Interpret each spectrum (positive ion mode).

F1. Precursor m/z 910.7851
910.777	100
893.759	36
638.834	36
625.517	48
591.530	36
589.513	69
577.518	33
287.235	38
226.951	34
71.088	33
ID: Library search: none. Formula: undetermined. Mass differences fit NH3 to 893.759.

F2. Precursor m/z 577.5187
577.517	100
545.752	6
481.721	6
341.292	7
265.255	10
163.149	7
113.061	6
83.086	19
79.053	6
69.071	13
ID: Tentative composition C37H69O4+.

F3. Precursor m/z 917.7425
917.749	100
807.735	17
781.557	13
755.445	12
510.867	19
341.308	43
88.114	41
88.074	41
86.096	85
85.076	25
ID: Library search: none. Formula: undetermined. Fragments with one fitting formula: 86.096 C5H12N+, 85.076 C4H9N2+.

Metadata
Organism or sample type: Homo sapiens
MS platform: 6545 Q-TOF LC/MS
Data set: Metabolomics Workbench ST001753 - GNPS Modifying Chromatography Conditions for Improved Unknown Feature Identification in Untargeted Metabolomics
